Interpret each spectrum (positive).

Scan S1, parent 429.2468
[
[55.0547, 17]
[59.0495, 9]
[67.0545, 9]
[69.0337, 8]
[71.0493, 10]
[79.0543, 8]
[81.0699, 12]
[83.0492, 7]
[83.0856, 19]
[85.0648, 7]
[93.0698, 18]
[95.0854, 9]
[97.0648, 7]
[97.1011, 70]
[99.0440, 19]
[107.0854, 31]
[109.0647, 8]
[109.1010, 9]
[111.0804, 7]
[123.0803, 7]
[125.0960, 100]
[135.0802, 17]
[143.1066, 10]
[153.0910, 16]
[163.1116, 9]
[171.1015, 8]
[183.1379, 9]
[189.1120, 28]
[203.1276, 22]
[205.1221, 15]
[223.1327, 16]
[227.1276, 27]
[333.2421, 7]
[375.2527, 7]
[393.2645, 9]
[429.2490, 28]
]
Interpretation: Ion C22H37O8+, likely [M+H]+ of C22H36O8; structure open. (p = 0.79). RT 3.6 min.
Fragment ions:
  m/z 55.0547 C4H7+
  m/z 59.0495 C3H7O+
  m/z 67.0545 C5H7+
  m/z 69.0337 C4H5O+
  m/z 71.0493 C4H7O+
  m/z 79.0543 C6H7+
  m/z 81.0699 C6H9+
  m/z 83.0492 C5H7O+
  m/z 83.0856 C6H11+
  m/z 85.0648 C5H9O+
  m/z 93.0698 C7H9+
  m/z 95.0854 C7H11+
  m/z 97.0648 C6H9O+
  m/z 97.1011 C7H13+
  m/z 99.0440 C5H7O2+
  m/z 107.0854 C8H11+
  m/z 109.0647 C7H9O+
  m/z 109.1010 C8H13+
  m/z 111.0804 C7H11O+
  m/z 123.0803 C8H11O+
  m/z 125.0960 C8H13O+
  m/z 135.0802 C9H11O+
  m/z 143.1066 C8H15O2+
  m/z 153.0910 C9H13O2+
  m/z 163.1116 C11H15O+
  m/z 171.1015 C9H15O3+
  m/z 183.1379 C11H19O2+
  m/z 189.1120 C9H17O4+
  m/z 203.1276 C10H19O4+
  m/z 205.1221 C13H17O2+
  m/z 223.1327 C13H19O3+
  m/z 227.1276 C12H19O4+
  m/z 333.2421 C21H33O3+ loss of CH4O5
  m/z 429.2490 C22H37O8+ precursor

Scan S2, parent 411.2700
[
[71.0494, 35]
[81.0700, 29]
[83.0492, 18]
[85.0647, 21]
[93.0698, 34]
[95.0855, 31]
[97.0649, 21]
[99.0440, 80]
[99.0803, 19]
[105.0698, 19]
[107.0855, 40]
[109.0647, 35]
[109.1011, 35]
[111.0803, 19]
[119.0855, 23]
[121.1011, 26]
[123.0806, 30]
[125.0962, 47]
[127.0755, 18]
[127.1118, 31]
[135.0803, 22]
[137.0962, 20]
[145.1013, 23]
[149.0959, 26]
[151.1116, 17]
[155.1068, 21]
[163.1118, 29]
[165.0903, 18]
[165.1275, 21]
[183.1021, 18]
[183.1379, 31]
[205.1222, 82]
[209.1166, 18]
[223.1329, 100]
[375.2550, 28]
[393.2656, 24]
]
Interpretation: Ion formula probably C21H40NaO6+. Another ion of the same compound would help confirm this. (p = 0.58). RT 3.7 min.
Fragment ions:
  m/z 71.0494 C4H7O+
  m/z 81.0700 C6H9+
  m/z 83.0492 C5H7O+
  m/z 85.0647 C5H9O+
  m/z 93.0698 C7H9+
  m/z 95.0855 C7H11+
  m/z 97.0649 C6H9O+
  m/z 99.0440 C5H7O2+
  m/z 99.0803 C6H11O+
  m/z 105.0698 C8H9+
  m/z 107.0855 C8H11+
  m/z 109.0647 C7H9O+
  m/z 109.1011 C8H13+
  m/z 111.0803 C7H11O+
  m/z 119.0855 C9H11+
  m/z 121.1011 C9H13+
  m/z 123.0806 C8H11O+
  m/z 125.0962 C8H13O+
  m/z 127.0755 C7H11O2+
  m/z 127.1118 C8H15O+
  m/z 135.0803 C9H11O+
  m/z 137.0962 C9H13O+
  m/z 145.1013 C11H13+
  m/z 149.0959 C10H13O+
  m/z 151.1116 C10H15O+
  m/z 155.1068 C9H15O2+
  m/z 163.1118 C11H15O+
  m/z 165.0903 C10H13O2+
  m/z 165.1275 C11H17O+
  m/z 183.1021 C10H15O3+
  m/z 183.1379 C11H19O2+
  m/z 205.1222 C13H17O2+
  m/z 209.1166 C12H17O3+
  m/z 223.1329 C13H19O3+

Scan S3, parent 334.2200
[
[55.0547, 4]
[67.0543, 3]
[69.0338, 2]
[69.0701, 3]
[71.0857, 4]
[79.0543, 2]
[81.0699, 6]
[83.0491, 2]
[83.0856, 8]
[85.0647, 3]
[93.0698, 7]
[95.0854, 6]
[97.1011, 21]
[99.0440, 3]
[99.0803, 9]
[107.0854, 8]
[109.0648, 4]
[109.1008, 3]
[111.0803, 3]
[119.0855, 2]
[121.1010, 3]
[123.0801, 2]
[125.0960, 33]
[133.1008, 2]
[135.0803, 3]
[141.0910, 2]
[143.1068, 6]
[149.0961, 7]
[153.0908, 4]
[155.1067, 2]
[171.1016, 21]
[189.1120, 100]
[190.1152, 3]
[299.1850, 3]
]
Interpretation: Ion C16H32NO6+, likely [M+NH4]+ of C16H28O6; structure open. (p = 0.90). RT 3.7 min.
Fragment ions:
  m/z 55.0547 C4H7+
  m/z 71.0857 C5H11+
  m/z 81.0699 C6H9+
  m/z 83.0856 C6H11+
  m/z 93.0698 C7H9+
  m/z 95.0854 C7H11+
  m/z 97.1011 C7H13+
  m/z 99.0803 C6H11O+
  m/z 107.0854 C8H11+
  m/z 125.0960 C8H13O+
  m/z 143.1068 C8H15O2+
  m/z 149.0961 C10H13O+
  m/z 153.0908 C9H13O2+
  m/z 171.1016 C9H15O3+
  m/z 189.1120 C9H17O4+
Structure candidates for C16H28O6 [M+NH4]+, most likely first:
  9-(hexanoyloxymethoxy)-9-oxononanoic acid, CCCCCC(=O)OCOC(=O)CCCCCCCC(=O)O: 0.29
  something else: 0.71

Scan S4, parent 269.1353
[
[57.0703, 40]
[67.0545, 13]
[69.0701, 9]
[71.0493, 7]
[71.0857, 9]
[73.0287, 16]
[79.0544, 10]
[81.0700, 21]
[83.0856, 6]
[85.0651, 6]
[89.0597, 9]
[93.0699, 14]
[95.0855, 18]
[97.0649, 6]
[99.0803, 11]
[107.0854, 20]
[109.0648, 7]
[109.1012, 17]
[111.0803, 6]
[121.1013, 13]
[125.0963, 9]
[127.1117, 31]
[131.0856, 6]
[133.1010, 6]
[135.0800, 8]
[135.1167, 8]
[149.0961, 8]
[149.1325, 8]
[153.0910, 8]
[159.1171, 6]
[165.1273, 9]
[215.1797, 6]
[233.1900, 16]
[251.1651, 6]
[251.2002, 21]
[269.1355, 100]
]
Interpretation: Ion formula probably C12H22NaO5+. (p = 0.59). RT 3.7 min.
Fragment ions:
  m/z 57.0703 C4H9+
  m/z 67.0545 C5H7+
  m/z 69.0701 C5H9+
  m/z 71.0493 C4H7O+
  m/z 71.0857 C5H11+
  m/z 73.0287 C3H5O2+
  m/z 79.0544 C6H7+
  m/z 81.0700 C6H9+
  m/z 83.0856 C6H11+
  m/z 85.0651 C5H9O+
  m/z 89.0597 C4H9O2+
  m/z 93.0699 C7H9+
  m/z 95.0855 C7H11+
  m/z 97.0649 C6H9O+
  m/z 99.0803 C6H11O+
  m/z 107.0854 C8H11+
  m/z 109.0648 C7H9O+
  m/z 109.1012 C8H13+
  m/z 111.0803 C7H11O+
  m/z 121.1013 C9H13+
  m/z 125.0963 C8H13O+
  m/z 127.1117 C8H15O+
  m/z 131.0856 C10H11+
  m/z 133.1010 C10H13+
  m/z 135.0800 C9H11O+
  m/z 135.1167 C10H15+
  m/z 149.0961 C10H13O+
  m/z 149.1325 C11H17+
  m/z 153.0910 C9H13O2+
  m/z 165.1273 C11H17O+
  m/z 269.1355 C12H22NaO5+ precursor

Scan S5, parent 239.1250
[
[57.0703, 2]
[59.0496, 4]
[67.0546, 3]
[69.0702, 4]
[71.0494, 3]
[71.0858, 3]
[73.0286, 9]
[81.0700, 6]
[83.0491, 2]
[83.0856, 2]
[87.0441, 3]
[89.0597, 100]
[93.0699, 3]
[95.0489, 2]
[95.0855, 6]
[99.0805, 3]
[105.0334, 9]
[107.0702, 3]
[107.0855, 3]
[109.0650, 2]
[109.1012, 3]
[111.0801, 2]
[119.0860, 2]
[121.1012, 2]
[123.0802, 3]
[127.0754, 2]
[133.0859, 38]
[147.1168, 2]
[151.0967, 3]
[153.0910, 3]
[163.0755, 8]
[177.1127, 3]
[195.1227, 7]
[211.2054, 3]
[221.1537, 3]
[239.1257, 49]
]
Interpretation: Ion C11H20NaO4+, likely [M+Na]+ of C11H20O4; structure open. (p = 0.74). RT 3.7 min.
Fragment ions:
  m/z 59.0496 C3H7O+
  m/z 73.0286 C3H5O2+
  m/z 81.0700 C6H9+
  m/z 89.0597 C4H9O2+
  m/z 95.0855 C7H11+
  m/z 105.0334 C7H5O+
  m/z 133.0859 C6H13O3+
  m/z 239.1257 C11H20NaO4+ precursor
Structure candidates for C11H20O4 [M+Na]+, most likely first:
  Undecanedioic acid, O=C(O)CCCCCCCCCC(=O)O: 0.13
  something else: 0.87

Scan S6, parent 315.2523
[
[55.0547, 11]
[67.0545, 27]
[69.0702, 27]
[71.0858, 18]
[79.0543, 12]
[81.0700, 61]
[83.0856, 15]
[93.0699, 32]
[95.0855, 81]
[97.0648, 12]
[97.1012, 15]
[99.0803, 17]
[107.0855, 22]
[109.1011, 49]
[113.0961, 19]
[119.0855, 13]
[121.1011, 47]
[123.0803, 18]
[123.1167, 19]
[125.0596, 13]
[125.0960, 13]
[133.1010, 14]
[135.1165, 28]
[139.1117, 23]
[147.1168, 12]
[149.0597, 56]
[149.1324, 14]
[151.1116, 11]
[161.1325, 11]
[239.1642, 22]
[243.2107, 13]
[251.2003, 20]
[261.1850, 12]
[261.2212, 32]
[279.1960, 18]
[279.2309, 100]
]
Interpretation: Ion C18H35O4+, likely [M+H]+ of C18H34O4; structure open. (p = 0.88). RT 3.7 min.
Fragment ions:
  m/z 55.0547 C4H7+
  m/z 67.0545 C5H7+
  m/z 69.0702 C5H9+
  m/z 71.0858 C5H11+
  m/z 79.0543 C6H7+
  m/z 81.0700 C6H9+
  m/z 83.0856 C6H11+
  m/z 93.0699 C7H9+
  m/z 95.0855 C7H11+
  m/z 97.0648 C6H9O+
  m/z 97.1012 C7H13+
  m/z 99.0803 C6H11O+
  m/z 107.0855 C8H11+
  m/z 109.1011 C8H13+
  m/z 113.0961 C7H13O+
  m/z 119.0855 C9H11+
  m/z 121.1011 C9H13+
  m/z 123.0803 C8H11O+
  m/z 123.1167 C9H15+
  m/z 125.0596 C7H9O2+
  m/z 125.0960 C8H13O+
  m/z 133.1010 C10H13+
  m/z 135.1165 C10H15+
  m/z 139.1117 C9H15O+
  m/z 147.1168 C11H15+
  m/z 149.1324 C11H17+
  m/z 151.1116 C10H15O+
  m/z 161.1325 C12H17+
  m/z 243.2107 C18H27+ loss of H8O4
  m/z 251.2003 C16H27O2+ loss of C2H8O2
  m/z 261.2212 C18H29O+ loss of 3 H2O
  m/z 279.2309 C18H31O2+ loss of 2 H2O

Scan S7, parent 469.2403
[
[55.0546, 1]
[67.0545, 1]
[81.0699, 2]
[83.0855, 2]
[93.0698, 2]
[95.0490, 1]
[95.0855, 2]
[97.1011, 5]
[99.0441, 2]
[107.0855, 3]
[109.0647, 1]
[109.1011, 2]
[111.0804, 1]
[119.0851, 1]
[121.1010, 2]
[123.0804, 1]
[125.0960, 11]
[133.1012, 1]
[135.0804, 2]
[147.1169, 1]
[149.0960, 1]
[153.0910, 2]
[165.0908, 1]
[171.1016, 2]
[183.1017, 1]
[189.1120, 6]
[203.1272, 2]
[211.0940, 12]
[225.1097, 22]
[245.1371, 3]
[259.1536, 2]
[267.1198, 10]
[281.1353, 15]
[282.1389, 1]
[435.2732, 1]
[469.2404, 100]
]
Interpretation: Ion formula probably C22H38NaO9+. RT 3.6 min.
Fragment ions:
  m/z 55.0546 C4H7+
  m/z 67.0545 C5H7+
  m/z 81.0699 C6H9+
  m/z 83.0855 C6H11+
  m/z 93.0698 C7H9+
  m/z 95.0490 C6H7O+
  m/z 95.0855 C7H11+
  m/z 97.1011 C7H13+
  m/z 99.0441 C5H7O2+
  m/z 107.0855 C8H11+
  m/z 109.0647 C7H9O+
  m/z 109.1011 C8H13+
  m/z 111.0804 C7H11O+
  m/z 119.0851 C9H11+
  m/z 121.1010 C9H13+
  m/z 123.0804 C8H11O+
  m/z 125.0960 C8H13O+
  m/z 133.1012 C10H13+
  m/z 135.0804 C9H11O+
  m/z 147.1169 C11H15+
  m/z 149.0960 C10H13O+
  m/z 153.0910 C9H13O2+
  m/z 165.0908 C10H13O2+
  m/z 171.1016 C9H15O3+
  m/z 183.1017 C10H15O3+
  m/z 189.1120 C9H17O4+
  m/z 203.1272 C10H19O4+
  m/z 211.0940 C9H16NaO4+
  m/z 225.1097 C10H18NaO4+
  m/z 259.1536 C13H23O5+
  m/z 267.1198 C12H20NaO5+
  m/z 281.1353 C13H22NaO5+
  m/z 469.2404 C22H38NaO9+ precursor

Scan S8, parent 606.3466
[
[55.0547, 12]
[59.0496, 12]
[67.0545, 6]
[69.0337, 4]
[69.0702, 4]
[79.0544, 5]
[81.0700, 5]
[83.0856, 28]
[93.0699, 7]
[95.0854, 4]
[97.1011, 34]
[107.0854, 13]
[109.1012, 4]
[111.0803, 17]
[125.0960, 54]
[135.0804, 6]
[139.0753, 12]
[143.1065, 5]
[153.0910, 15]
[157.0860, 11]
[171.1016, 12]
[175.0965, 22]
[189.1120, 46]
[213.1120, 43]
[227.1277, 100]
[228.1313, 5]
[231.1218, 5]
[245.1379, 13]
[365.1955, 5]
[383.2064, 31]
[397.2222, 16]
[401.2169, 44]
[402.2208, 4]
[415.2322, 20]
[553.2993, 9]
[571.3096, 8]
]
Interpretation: Ion formula probably C29H52NO12+. RT 3.7 min.
Fragment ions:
  m/z 55.0547 C4H7+
  m/z 59.0496 C3H7O+
  m/z 67.0545 C5H7+
  m/z 69.0702 C5H9+
  m/z 79.0544 C6H7+
  m/z 81.0700 C6H9+
  m/z 83.0856 C6H11+
  m/z 93.0699 C7H9+
  m/z 95.0854 C7H11+
  m/z 97.1011 C7H13+
  m/z 107.0854 C8H11+
  m/z 109.1012 C8H13+
  m/z 111.0803 C7H11O+
  m/z 125.0960 C8H13O+
  m/z 135.0804 C9H11O+
  m/z 139.0753 C8H11O2+
  m/z 143.1065 C8H15O2+
  m/z 153.0910 C9H13O2+
  m/z 157.0860 C8H13O3+
  m/z 171.1016 C9H15O3+
  m/z 175.0965 C8H15O4+
  m/z 189.1120 C9H17O4+
  m/z 213.1120 C11H17O4+
  m/z 227.1277 C12H19O4+
  m/z 231.1218 C11H19O5+
  m/z 245.1379 C12H21O5+
  m/z 383.2064 C20H31O7+
  m/z 397.2222 C21H33O7+
  m/z 401.2169 C20H33O8+
  m/z 415.2322 C21H35O8+
  m/z 553.2993 C29H45O10+ loss of 2 H2O + NH3
  m/z 571.3096 C29H47O11+ loss of H2O + NH3

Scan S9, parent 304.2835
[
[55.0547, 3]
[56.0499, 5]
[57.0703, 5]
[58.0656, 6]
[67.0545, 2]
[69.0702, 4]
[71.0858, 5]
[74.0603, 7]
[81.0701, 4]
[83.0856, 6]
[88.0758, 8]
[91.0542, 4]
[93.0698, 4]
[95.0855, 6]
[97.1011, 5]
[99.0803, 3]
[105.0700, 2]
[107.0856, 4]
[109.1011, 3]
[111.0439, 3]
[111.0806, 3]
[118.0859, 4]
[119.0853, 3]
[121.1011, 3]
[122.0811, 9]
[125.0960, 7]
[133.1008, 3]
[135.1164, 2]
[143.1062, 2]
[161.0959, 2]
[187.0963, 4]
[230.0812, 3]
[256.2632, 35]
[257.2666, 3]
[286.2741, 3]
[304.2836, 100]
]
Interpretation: Ion formula probably C17H38NO3+. (p = 0.87). RT 3.7 min.
Fragment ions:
  m/z 55.0547 C4H7+
  m/z 56.0499 C3H6N+
  m/z 57.0703 C4H9+
  m/z 58.0656 C3H8N+
  m/z 67.0545 C5H7+
  m/z 69.0702 C5H9+
  m/z 71.0858 C5H11+
  m/z 74.0603 C3H8NO+
  m/z 81.0701 C6H9+
  m/z 83.0856 C6H11+
  m/z 88.0758 C4H10NO+
  m/z 91.0542 C7H7+
  m/z 93.0698 C7H9+
  m/z 95.0855 C7H11+
  m/z 97.1011 C7H13+
  m/z 99.0803 C6H11O+
  m/z 105.0700 C8H9+
  m/z 107.0856 C8H11+
  m/z 109.1011 C8H13+
  m/z 111.0806 C7H11O+
  m/z 118.0859 C5H12NO2+
  m/z 119.0853 C9H11+
  m/z 121.1011 C9H13+
  m/z 122.0811 C4H12NO3+
  m/z 125.0960 C8H13O+
  m/z 133.1008 C10H13+
  m/z 135.1164 C10H15+
  m/z 143.1062 C8H15O2+
  m/z 256.2632 C16H34NO+ loss of CH4O2
  m/z 286.2741 C17H36NO2+ loss of H2O
  m/z 304.2836 C17H38NO3+ precursor

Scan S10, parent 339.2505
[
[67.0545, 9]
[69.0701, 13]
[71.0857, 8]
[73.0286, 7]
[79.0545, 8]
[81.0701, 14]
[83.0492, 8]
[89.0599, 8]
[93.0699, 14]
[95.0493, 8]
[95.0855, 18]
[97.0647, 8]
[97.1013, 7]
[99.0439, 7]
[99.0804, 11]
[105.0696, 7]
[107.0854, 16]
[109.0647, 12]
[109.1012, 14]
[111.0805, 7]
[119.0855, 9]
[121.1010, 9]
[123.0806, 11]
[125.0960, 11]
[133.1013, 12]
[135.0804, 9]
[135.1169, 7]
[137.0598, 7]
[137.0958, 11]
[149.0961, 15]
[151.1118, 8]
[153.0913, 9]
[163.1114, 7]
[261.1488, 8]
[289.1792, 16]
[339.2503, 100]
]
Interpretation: Tentatively 9,10-Dihydroxystearic acid, CCCCCCCCC(O)C(O)CCCCCCCC(=O)O or a related isomer (C18H36O4, [M+Na]+). This scan alone may not settle the call. (p = 0.56). RT 3.7 min.
Fragment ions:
  m/z 67.0545 C5H7+
  m/z 69.0701 C5H9+
  m/z 71.0857 C5H11+
  m/z 73.0286 C3H5O2+
  m/z 79.0545 C6H7+
  m/z 81.0701 C6H9+
  m/z 83.0492 C5H7O+
  m/z 93.0699 C7H9+
  m/z 95.0493 C6H7O+
  m/z 95.0855 C7H11+
  m/z 97.0647 C6H9O+
  m/z 97.1013 C7H13+
  m/z 99.0439 C5H7O2+
  m/z 99.0804 C6H11O+
  m/z 105.0696 C8H9+
  m/z 107.0854 C8H11+
  m/z 109.0647 C7H9O+
  m/z 109.1012 C8H13+
  m/z 111.0805 C7H11O+
  m/z 119.0855 C9H11+
  m/z 121.1010 C9H13+
  m/z 123.0806 C8H11O+
  m/z 125.0960 C8H13O+
  m/z 133.1013 C10H13+
  m/z 135.0804 C9H11O+
  m/z 135.1169 C10H15+
  m/z 137.0958 C9H13O+
  m/z 149.0961 C10H13O+
  m/z 151.1118 C10H15O+
  m/z 153.0913 C9H13O2+
  m/z 163.1114 C11H15O+
  m/z 339.2503 C18H36NaO4+ precursor
Structure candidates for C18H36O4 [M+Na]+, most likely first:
  9,10-Dihydroxystearic acid, CCCCCCCCC(O)C(O)CCCCCCCC(=O)O: 0.18
  9,18-dihydroxyoctadecanoic acid, O=C(O)CCCCCCCC(O)CCCCCCCCCO: 0.04
  10,11-dihydroxy stearic acid, CCCCCCCC(O)C(O)CCCCCCCCC(=O)O: 0.03
  something else: 0.75

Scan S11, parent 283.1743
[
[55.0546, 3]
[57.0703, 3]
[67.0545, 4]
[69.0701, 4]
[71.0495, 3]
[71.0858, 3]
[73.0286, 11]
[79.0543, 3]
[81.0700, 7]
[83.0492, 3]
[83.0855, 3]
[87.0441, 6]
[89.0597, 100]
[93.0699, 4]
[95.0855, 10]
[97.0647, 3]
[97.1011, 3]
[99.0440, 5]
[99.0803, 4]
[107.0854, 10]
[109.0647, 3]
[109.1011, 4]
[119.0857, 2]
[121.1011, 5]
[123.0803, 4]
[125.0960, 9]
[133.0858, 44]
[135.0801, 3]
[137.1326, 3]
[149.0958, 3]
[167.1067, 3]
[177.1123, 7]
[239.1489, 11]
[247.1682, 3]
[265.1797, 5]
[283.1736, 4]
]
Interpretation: [M+H]+ of C12H26O7, probably Hexaethylene glycol, OCCOCCOCCOCCOCCOCCO. (p = 0.84). RT 3.7 min.
Fragment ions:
  m/z 73.0286 C3H5O2+
  m/z 81.0700 C6H9+
  m/z 87.0441 C4H7O2+
  m/z 89.0597 C4H9O2+
  m/z 93.0699 C7H9+
  m/z 95.0855 C7H11+
  m/z 99.0440 C5H7O2+
  m/z 107.0854 C8H11+
  m/z 109.1011 C8H13+
  m/z 121.1011 C9H13+
  m/z 125.0960 C8H13O+
  m/z 133.0858 C6H13O3+
  m/z 177.1123 C8H17O4+
  m/z 239.1489 C10H23O6+ loss of C2H4O
  m/z 283.1736 C12H27O7+ precursor
Structure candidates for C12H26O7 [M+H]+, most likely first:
  Hexaethylene glycol, OCCOCCOCCOCCOCCOCCO: 0.84
  something else: 0.16

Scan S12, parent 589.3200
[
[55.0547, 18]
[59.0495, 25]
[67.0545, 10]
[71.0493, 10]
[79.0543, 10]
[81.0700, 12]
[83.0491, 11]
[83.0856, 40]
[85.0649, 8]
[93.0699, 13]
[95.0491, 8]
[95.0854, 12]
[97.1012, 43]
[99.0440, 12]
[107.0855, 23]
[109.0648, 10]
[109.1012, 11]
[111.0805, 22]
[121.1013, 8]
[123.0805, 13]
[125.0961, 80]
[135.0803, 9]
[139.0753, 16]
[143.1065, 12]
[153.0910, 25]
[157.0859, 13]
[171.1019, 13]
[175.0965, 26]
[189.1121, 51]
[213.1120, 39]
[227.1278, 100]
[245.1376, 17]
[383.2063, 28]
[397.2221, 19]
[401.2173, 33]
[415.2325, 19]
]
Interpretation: Ion formula probably C29H49O12+. RT 3.7 min.
Fragment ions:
  m/z 55.0547 C4H7+
  m/z 59.0495 C3H7O+
  m/z 67.0545 C5H7+
  m/z 71.0493 C4H7O+
  m/z 79.0543 C6H7+
  m/z 81.0700 C6H9+
  m/z 83.0491 C5H7O+
  m/z 83.0856 C6H11+
  m/z 85.0649 C5H9O+
  m/z 93.0699 C7H9+
  m/z 95.0491 C6H7O+
  m/z 95.0854 C7H11+
  m/z 97.1012 C7H13+
  m/z 99.0440 C5H7O2+
  m/z 107.0855 C8H11+
  m/z 109.0648 C7H9O+
  m/z 109.1012 C8H13+
  m/z 111.0805 C7H11O+
  m/z 121.1013 C9H13+
  m/z 123.0805 C8H11O+
  m/z 125.0961 C8H13O+
  m/z 135.0803 C9H11O+
  m/z 139.0753 C8H11O2+
  m/z 143.1065 C8H15O2+
  m/z 153.0910 C9H13O2+
  m/z 157.0859 C8H13O3+
  m/z 171.1019 C9H15O3+
  m/z 175.0965 C8H15O4+
  m/z 189.1121 C9H17O4+
  m/z 213.1120 C11H17O4+
  m/z 227.1278 C12H19O4+
  m/z 245.1376 C12H21O5+
  m/z 383.2063 C20H31O7+
  m/z 397.2221 C21H33O7+
  m/z 401.2173 C20H33O8+
  m/z 415.2325 C21H35O8+

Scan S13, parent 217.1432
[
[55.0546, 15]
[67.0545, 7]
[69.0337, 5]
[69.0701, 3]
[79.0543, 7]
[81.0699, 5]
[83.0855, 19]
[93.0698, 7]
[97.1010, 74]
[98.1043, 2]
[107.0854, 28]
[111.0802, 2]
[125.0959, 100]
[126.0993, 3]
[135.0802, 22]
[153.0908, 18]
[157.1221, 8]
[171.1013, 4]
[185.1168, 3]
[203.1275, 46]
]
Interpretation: [M+H]+ of C11H20O4, probably Dimethyl azelate, COC(=O)CCCCCCCC(=O)OC. (p = 0.71). RT 3.6 min.
Fragment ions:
  m/z 55.0546 C4H7+
  m/z 67.0545 C5H7+
  m/z 69.0337 C4H5O+
  m/z 79.0543 C6H7+
  m/z 81.0699 C6H9+
  m/z 83.0855 C6H11+
  m/z 93.0698 C7H9+
  m/z 97.1010 C7H13+
  m/z 107.0854 C8H11+
  m/z 125.0959 C8H13O+ loss of C3H8O3
  m/z 135.0802 C9H11O+ loss of C2H10O3
  m/z 153.0908 C9H13O2+ loss of C2H8O2
  m/z 157.1221 C9H17O2+ loss of C2H4O2
  m/z 203.1275 C10H19O4+ loss of CH2
Structure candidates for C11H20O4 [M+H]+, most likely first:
  Dimethyl azelate, COC(=O)CCCCCCCC(=O)OC: 0.71
  10-Methoxy-10-oxodecanoic acid, COC(=O)CCCCCCCCC(=O)O: 0.04
  something else: 0.25

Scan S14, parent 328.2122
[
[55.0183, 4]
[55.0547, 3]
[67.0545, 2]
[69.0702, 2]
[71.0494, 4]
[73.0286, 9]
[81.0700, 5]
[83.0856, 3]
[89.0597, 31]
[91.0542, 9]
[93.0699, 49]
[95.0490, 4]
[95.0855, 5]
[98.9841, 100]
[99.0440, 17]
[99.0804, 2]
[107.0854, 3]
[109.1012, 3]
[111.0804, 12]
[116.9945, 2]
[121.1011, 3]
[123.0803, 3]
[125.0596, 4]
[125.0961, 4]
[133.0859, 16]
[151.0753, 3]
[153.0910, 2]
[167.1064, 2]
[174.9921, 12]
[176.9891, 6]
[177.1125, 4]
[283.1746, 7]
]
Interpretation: Ion C17H30NO5+, likely [M+NH4]+ of C17H26O5; structure open. This scan alone may not settle the call. (p = 0.70). RT 3.7 min.
Fragment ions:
  m/z 71.0494 C4H7O+
  m/z 73.0286 C3H5O2+
  m/z 81.0700 C6H9+
  m/z 91.0542 C7H7+
  m/z 93.0699 C7H9+
  m/z 95.0490 C6H7O+
  m/z 95.0855 C7H11+
  m/z 99.0440 C5H7O2+
  m/z 111.0804 C7H11O+
  m/z 125.0596 C7H9O2+

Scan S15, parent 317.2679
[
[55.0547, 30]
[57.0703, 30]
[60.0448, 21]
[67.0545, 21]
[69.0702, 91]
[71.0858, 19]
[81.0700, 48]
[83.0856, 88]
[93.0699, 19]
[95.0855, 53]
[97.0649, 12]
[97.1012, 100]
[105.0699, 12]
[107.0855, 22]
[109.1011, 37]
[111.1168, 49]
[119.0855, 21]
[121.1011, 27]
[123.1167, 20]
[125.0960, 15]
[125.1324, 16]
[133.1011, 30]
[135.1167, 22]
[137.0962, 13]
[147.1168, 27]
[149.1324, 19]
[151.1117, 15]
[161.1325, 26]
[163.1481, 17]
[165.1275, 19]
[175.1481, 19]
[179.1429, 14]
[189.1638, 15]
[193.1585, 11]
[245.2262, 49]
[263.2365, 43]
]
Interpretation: Likely 9,10-Dihydroxystearic acid, CCCCCCCCC(O)C(O)CCCCCCCC(=O)O or a close isomer (C18H36O4, [M+H]+). Likely class: Fatty Acyls. (p = 0.84). RT 3.7 min.
Fragment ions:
  m/z 55.0547 C4H7+
  m/z 57.0703 C4H9+
  m/z 67.0545 C5H7+
  m/z 69.0702 C5H9+
  m/z 71.0858 C5H11+
  m/z 81.0700 C6H9+
  m/z 83.0856 C6H11+
  m/z 93.0699 C7H9+
  m/z 95.0855 C7H11+
  m/z 97.0649 C6H9O+
  m/z 97.1012 C7H13+
  m/z 105.0699 C8H9+
  m/z 107.0855 C8H11+
  m/z 109.1011 C8H13+
  m/z 111.1168 C8H15+
  m/z 119.0855 C9H11+
  m/z 121.1011 C9H13+
  m/z 123.1167 C9H15+
  m/z 125.0960 C8H13O+
  m/z 125.1324 C9H17+
  m/z 133.1011 C10H13+
  m/z 135.1167 C10H15+
  m/z 137.0962 C9H13O+
  m/z 147.1168 C11H15+
  m/z 149.1324 C11H17+
  m/z 151.1117 C10H15O+
  m/z 161.1325 C12H17+
  m/z 163.1481 C12H19+
  m/z 165.1275 C11H17O+
  m/z 245.2262 C18H29+ loss of H8O4
  m/z 263.2365 C18H31O+ loss of 3 H2O

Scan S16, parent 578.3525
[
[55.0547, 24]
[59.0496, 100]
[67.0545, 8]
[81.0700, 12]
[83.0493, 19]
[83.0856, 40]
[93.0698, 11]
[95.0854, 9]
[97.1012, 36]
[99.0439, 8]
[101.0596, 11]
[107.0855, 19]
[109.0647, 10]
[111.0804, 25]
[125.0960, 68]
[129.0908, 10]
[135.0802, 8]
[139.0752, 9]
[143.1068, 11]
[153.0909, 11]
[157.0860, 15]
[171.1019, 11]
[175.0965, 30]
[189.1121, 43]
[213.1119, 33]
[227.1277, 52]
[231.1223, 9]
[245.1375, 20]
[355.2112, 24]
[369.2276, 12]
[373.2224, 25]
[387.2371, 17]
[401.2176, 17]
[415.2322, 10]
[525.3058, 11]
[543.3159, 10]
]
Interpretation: Ion formula probably C28H52NO11+. RT 3.6 min.
Fragment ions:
  m/z 55.0547 C4H7+
  m/z 59.0496 C3H7O+
  m/z 67.0545 C5H7+
  m/z 81.0700 C6H9+
  m/z 83.0493 C5H7O+
  m/z 83.0856 C6H11+
  m/z 93.0698 C7H9+
  m/z 95.0854 C7H11+
  m/z 97.1012 C7H13+
  m/z 99.0439 C5H7O2+
  m/z 101.0596 C5H9O2+
  m/z 107.0855 C8H11+
  m/z 109.0647 C7H9O+
  m/z 111.0804 C7H11O+
  m/z 125.0960 C8H13O+
  m/z 129.0908 C7H13O2+
  m/z 135.0802 C9H11O+
  m/z 139.0752 C8H11O2+
  m/z 143.1068 C8H15O2+
  m/z 153.0909 C9H13O2+
  m/z 157.0860 C8H13O3+
  m/z 171.1019 C9H15O3+
  m/z 175.0965 C8H15O4+
  m/z 189.1121 C9H17O4+
  m/z 213.1119 C11H17O4+
  m/z 227.1277 C12H19O4+
  m/z 231.1223 C11H19O5+
  m/z 245.1375 C12H21O5+
  m/z 355.2112 C19H31O6+
  m/z 369.2276 C20H33O6+
  m/z 373.2224 C19H33O7+
  m/z 387.2371 C20H35O7+
  m/z 401.2176 C20H33O8+
  m/z 415.2322 C21H35O8+
  m/z 525.3058 C28H45O9+ loss of 2 H2O + NH3
  m/z 543.3159 C28H47O10+ loss of H2O + NH3

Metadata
Source given for the study: environmental samples
MS platform: Q Exactive
Preparation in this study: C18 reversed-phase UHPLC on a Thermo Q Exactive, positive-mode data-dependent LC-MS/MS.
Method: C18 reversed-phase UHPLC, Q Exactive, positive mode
Dataset: EMP 500 Metabolomics
Tags: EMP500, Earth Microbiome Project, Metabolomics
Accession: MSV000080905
